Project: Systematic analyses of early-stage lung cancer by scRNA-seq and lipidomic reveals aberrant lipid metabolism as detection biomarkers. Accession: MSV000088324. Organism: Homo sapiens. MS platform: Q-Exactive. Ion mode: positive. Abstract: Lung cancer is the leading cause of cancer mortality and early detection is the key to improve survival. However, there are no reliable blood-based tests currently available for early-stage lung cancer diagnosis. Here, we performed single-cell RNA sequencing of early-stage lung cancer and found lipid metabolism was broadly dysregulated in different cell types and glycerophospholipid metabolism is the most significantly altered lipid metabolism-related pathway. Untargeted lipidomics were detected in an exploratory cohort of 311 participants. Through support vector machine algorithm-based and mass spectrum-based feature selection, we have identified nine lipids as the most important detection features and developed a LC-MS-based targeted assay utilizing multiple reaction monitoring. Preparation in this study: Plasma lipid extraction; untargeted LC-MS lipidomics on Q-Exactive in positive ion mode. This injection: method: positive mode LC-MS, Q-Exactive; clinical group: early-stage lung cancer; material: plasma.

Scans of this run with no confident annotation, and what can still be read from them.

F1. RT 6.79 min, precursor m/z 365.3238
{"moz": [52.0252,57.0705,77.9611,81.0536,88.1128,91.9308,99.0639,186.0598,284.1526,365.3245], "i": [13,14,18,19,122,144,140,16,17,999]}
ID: Low-mass fragments fit 88.1128 C5H14N+, 57.0705 C4H9+. No formula scored well. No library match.

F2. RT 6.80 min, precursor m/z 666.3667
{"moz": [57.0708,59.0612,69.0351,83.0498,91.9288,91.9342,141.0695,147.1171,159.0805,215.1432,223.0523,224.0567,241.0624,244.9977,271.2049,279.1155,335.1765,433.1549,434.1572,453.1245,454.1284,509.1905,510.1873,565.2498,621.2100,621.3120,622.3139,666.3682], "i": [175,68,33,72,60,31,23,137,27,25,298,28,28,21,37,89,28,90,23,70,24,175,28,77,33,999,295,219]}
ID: Neutral losses: C2H7N to 621.3120. Low-mass fragments fit 59.0612 C2H7N2+, 57.0708 C4H9+. No formula scored well. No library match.

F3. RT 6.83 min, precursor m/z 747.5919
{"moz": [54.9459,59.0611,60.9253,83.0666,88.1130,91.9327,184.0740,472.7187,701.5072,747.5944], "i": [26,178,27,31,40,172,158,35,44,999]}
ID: Low-mass fragments fit 88.1130 C5H14N+, 59.0611 C2H7N2+. No formula scored well. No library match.

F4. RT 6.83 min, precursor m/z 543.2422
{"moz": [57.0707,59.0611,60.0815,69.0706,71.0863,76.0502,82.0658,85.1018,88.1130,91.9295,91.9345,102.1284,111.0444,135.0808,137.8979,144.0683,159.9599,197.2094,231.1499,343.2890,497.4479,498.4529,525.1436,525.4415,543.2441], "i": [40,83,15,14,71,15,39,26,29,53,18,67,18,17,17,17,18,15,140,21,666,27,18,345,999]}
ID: Low-mass fragments fit 102.1284 C6H16N+, 82.0658 C5H8N+, 71.0863 C5H11+, 59.0611 C2H7N2+, 57.0707 C4H9+. No formula scored well. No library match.

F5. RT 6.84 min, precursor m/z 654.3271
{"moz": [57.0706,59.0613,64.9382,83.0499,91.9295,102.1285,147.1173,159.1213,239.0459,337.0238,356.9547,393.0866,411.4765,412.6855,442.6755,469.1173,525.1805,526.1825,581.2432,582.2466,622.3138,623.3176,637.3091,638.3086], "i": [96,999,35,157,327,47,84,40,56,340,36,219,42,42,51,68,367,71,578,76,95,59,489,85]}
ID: Best ion formula, uncertain: C33H54NO8P2+. A better scan would help confirm this. Estimated probability 0.67.
Fragment ions: 57.0706 C4H9+; 83.0499 C5H7O+; 147.1173 C11H15+; 239.0459 C4H17O7P2+; 393.0866 C15H23O8P2+; 469.1173 C21H27O8P2+; 525.1805 C25H35O8P2+; 581.2432 C29H43O8P2+; 622.3138 C32H50NO7P2+; 637.3091 C33H51O8P2+; 638.3086 C32H50NO8P2+

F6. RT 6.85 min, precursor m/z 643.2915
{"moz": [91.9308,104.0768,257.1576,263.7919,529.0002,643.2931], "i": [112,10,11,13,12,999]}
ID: Best ion formula, uncertain: C33H50NaO7P2+. Another ion of the same compound would help confirm this.

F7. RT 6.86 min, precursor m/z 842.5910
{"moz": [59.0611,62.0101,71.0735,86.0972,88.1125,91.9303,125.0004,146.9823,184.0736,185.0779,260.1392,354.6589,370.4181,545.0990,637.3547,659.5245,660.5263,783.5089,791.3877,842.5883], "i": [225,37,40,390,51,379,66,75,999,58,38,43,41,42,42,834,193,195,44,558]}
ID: Low-mass fragments fit 88.1125 C5H14N+, 86.0972 C5H12N+, 59.0611 C2H7N2+. No formula scored well. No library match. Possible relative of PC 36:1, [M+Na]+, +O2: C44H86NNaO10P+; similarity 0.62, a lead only.

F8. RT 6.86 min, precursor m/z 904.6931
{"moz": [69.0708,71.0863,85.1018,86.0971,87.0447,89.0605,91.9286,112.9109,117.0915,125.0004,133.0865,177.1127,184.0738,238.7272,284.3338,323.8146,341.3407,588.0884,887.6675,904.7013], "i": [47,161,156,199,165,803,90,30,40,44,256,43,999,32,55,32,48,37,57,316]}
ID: Low-mass fragments fit 89.0605 C4H9O2+, 87.0447 C4H7O2+, 86.0971 C5H12N+, 85.1018 C6H13+, 71.0863 C5H11+. Possible markers: 89.0605 (polyethylene glycol unit). No formula scored well. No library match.

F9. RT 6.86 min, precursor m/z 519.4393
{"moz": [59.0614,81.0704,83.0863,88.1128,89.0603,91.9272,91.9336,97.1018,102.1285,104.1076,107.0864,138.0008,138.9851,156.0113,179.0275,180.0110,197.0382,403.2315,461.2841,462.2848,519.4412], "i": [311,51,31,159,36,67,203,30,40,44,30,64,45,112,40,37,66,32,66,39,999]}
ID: Ion formula C31H60NaO4+; adduct and structure open. Another ion of the same compound would help confirm this.

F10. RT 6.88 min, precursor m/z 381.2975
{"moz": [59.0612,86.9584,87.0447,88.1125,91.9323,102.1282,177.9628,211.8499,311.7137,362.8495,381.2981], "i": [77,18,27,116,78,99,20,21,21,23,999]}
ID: Ion formula C21H42NaO4+; adduct and structure open. Another ion of the same compound would help confirm this.

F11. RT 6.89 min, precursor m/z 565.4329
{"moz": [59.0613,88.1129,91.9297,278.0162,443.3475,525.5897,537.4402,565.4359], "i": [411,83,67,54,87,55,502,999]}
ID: Neutral losses: CO to 537.4402. Low-mass fragments fit 88.1129 C5H14N+, 59.0613 C2H7N2+. No formula scored well. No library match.

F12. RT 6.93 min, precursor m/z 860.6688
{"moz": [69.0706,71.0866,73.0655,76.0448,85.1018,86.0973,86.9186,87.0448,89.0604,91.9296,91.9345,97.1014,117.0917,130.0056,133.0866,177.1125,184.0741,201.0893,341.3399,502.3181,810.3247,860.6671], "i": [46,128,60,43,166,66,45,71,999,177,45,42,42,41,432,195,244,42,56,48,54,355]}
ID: Tentatively CCCCCCCCCCCCCCCCCCOCCOCCOCCOCCOCCOCCOCCOCCOCCOCCOCCOCCOCCO or a related isomer (C44H90O14, [M+NH4]+). Estimated probability 0.60.
Fragment ions: 69.0706 C5H9+; 71.0866 C5H11+; 73.0655 C4H9O+; 85.1018 C6H13+; 87.0448 C4H7O2+; 89.0604 C4H9O2+; 97.1014 C7H13+; 117.0917 C6H13O2+; 133.0866 C6H13O3+; 177.1125 C8H17O4+; 860.6671 precursor
Possible structures for C44H90O14 [M+NH4]+ (probability): CCCCCCCCCCCCCCCCCCOCCOCCOCCOCCOCCOCCOCCOCCOCCOCCOCCOCCOCCO, p=60%; other, p=40%

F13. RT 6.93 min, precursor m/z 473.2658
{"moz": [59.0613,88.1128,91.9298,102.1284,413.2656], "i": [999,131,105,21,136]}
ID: Low-mass fragments fit 88.1128 C5H14N+, 59.0613 C2H7N2+. Ranked ion formulas (unconfirmed): C26H37N2O6+, score 0.18. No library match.

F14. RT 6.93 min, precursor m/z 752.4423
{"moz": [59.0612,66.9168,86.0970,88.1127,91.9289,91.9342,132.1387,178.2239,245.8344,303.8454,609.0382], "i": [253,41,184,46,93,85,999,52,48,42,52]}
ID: Low-mass fragments fit 132.1387 C7H18NO+, 86.0970 C5H12N+, 59.0612 C2H7N2+. Possible markers: 86.0970 (leucine or isoleucine immonium). No formula scored well. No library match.

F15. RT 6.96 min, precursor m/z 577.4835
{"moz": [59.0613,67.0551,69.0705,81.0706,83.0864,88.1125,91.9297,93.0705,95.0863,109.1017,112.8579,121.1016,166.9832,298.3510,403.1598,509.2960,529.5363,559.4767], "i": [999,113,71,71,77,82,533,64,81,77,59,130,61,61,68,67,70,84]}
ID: Ion formula C36H65O5+; adduct and structure open. A better scan would help confirm this. Much of the strong signal is not assigned to this ion.

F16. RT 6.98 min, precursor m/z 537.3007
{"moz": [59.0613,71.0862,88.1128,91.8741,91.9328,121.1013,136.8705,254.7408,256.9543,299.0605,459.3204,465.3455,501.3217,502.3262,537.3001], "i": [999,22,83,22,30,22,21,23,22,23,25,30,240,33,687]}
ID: Low-mass fragments fit 88.1128 C5H14N+, 59.0613 C2H7N2+. No formula scored well. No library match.

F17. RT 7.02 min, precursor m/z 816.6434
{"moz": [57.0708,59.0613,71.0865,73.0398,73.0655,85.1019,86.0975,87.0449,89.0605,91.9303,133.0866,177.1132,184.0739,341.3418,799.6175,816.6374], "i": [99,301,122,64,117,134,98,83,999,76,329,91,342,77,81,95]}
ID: Low-mass fragments fit 89.0605 C4H9O2+, 87.0449 C4H7O2+, 86.0975 C5H12N+, 85.1019 C6H13+, 73.0398 C2H5N2O+, 71.0865 C5H11+, 59.0613 C2H7N2+, 57.0708 C4H9+. Possible markers: 89.0605 (polyethylene glycol unit). No formula scored well. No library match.

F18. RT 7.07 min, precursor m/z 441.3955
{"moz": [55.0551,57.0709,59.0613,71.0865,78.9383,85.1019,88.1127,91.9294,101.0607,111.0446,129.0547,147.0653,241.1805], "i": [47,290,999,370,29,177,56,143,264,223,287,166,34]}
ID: Ion C27H53O4+, likely [M+H]+ of C27H52O4; structure open. Class: Fatty Acyls. Estimated probability 0.90.
Fragment ions: 55.0551 C4H7+; 57.0709 C4H9+; 71.0865 C5H11+; 85.1019 C6H13+; 101.0607 C5H9O2+; 111.0446 C6H7O2+; 129.0547 C6H9O3+; 147.0653 C6H11O4+
Possible structures for C27H52O4 [M+H]+ (probability): CCCCCCCCCCCCCOC(=O)CCCCC(=O)OCCCCCCCC (in silico), p=14%; other, p=86%

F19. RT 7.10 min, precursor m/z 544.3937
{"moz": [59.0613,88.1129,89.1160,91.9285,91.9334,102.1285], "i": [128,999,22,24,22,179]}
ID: Low-mass fragments fit 102.1285 C6H16N+, 88.1129 C5H14N+, 59.0613 C2H7N2+. No formula scored well. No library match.
